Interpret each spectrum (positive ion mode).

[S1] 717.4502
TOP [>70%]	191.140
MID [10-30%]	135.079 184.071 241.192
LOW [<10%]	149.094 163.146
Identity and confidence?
Tentative formulas, best first: C46H62NaO5+ 0.08. Retention time: 1846 s.

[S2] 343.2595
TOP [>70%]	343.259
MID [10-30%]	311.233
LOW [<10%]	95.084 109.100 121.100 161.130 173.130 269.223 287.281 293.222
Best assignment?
Neutral losses: CH4O to 311.233. Retention time: 1884 s.

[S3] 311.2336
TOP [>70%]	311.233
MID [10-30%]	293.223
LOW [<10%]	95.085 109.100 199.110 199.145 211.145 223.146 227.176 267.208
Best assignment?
Tentative formulas, best first: C17H31N2O3+ 0.89; C20H32NaO+ 0.10. If right, neutral C17H30N2O3, [M+H]+. If C17H31N2O3+: main product ions: 293.223 C17H29N2O2+, 267.208 C15H27N2O2+, 227.176 C12H23N2O2+, 199.145 C10H19N2O2+, 95.085 C7H11+. Neutral losses: H2O to 293.223. Retention time: 1900 s.

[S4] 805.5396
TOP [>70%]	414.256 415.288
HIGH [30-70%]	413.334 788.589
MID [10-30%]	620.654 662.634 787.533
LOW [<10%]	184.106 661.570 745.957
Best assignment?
Ion formula probably C45H76N2O8P+. What was isolated is the M+2 isotope of that ion. Retention time: 1984 s.

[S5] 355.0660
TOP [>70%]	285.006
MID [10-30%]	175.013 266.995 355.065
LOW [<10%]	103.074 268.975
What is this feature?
Likely siloxane background ion. Retention time: 1994 s.

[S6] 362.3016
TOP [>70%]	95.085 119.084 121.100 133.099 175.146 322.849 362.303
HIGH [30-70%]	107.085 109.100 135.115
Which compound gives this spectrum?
Fragments with one fitting formula: 95.085 C7H11+. Retention time: 2063 s.

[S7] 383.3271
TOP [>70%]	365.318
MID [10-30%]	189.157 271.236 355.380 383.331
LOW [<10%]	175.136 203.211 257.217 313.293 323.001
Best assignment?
Tentative formulas, best first: C22H43N2O3+ 0.93. If right, neutral C22H42N2O3, [M+H]+. If C22H43N2O3+: peaks explained: 365.318 C22H41N2O2+, 203.211 C11H27N2O+. Retention time: 2132 s.

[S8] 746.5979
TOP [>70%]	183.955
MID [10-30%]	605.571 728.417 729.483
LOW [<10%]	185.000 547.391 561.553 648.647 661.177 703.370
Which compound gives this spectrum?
Tentative formulas, best first: C42H86NO5P2+ 0.11. Retention time: 2151 s.

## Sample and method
Species: Homo sapiens
Acquired on: LTQ Orbitrap Velos
Study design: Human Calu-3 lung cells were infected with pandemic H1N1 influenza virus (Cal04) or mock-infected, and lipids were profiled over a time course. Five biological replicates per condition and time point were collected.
Treatment: pandemic H1N1 influenza virus (Cal04)
Time: 7 h
Strain: Calu-3
Method: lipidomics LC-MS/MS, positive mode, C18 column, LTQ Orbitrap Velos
Material: cultured lung cells, lipid extract
Extract: MPLEx chloroform/methanol, organic phase (lipids)
Title: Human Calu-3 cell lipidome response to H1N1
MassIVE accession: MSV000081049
